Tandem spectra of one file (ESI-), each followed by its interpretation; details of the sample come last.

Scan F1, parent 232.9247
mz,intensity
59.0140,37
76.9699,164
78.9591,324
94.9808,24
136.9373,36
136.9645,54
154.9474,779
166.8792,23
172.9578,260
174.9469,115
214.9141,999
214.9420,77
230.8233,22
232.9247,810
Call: Likely inorganic or metal-containing ion. (p = 0.80) The spectrum may be mixed. RT 482 s. Collision energy 77.

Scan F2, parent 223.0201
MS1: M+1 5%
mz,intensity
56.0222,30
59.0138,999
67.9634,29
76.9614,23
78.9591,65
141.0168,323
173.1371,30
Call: Probably not a sample metabolite as such: salt cluster ion, C6H9O6Na2-. (p = 0.97). RT 483 s. Collision energy 77.

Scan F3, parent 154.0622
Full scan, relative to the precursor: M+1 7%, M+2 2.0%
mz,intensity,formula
59.0138,193,C2H3O2- (loss of C4H5N3)
67.0302,57,C3H3N2- (loss of C3H5NO2)
72.0092,109,C2H2NO2- (loss of C4H6N2)
76.9702,90,
78.9590,535,
81.0460,92,C4H5N2- (loss of C2H3NO2)
93.0458,443,C5H5N2- (loss of CH3NO2)
96.9698,84,
108.0570,51,C5H6N3- (loss of CH2O2)
109.0410,56,C5H5N2O- (loss of CH3NO)
110.0726,128,C5H8N3- (loss of CO2)
136.0520,57,C6H6N3O- (loss of H2O)
137.0358,294,C6H5N2O2- (loss of NH3)
154.0623,999,precursor
Call: Composition C6H8N3O2-; not identified further. (p = 1.00). RT 483 s. Collision energy 77.

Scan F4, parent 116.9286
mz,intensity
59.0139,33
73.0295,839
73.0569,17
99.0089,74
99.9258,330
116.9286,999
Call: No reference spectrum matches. No formula scored well. The spectrum may be mixed. RT 485 s. Collision energy 77.

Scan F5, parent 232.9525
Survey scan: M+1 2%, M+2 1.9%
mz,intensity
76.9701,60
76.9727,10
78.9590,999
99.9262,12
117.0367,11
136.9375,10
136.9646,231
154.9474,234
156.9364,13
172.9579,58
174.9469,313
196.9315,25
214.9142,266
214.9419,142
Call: Likely inorganic or metal-containing ion. (p = 0.80). RT 486 s. Collision energy 77.

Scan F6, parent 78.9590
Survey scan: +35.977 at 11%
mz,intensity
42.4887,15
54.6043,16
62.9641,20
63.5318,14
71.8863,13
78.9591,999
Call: Likely inorganic or metal-containing ion. A better scan would help confirm this. (p = 0.78). RT 487 s. Collision energy 77.

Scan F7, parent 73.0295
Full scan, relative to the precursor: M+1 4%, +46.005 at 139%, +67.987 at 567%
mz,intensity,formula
44.9982,23,CHO2- (loss of C2H4)
53.6670,11,
65.8814,10,
73.0295,999,precursor
Call: C3H5O2-; most likely C3H6O2 as [M-H]-. No structure assigned. (p = 0.97). RT 484 s. Collision energy 77.
Possible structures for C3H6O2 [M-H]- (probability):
- propionate, CCC(=O)O (0.17)
- Methyl acetate, COC(C)=O (0.07)
- Hydroxyacetone, CC(=O)CO (0.03)
- other (0.73)

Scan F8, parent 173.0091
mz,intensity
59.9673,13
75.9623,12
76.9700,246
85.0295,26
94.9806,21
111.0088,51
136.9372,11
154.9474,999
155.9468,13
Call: Composition C6H5O6-; not identified further. A better scan would help confirm this. Some main peaks are unassigned, so the spectrum may be mixed. The spectrum may be mixed. RT 487 s. Collision energy 77.

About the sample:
Species: Mus musculus
MS platform: Thermo orbitrap exploris 240
Preparation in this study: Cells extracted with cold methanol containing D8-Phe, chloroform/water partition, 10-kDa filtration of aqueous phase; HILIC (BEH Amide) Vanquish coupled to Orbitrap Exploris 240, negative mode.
Genotype: MBC knockout
Time: 24 h
Treatment: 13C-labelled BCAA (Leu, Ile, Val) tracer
Material: differentiated brown adipocytes
Run details: Cell
Title: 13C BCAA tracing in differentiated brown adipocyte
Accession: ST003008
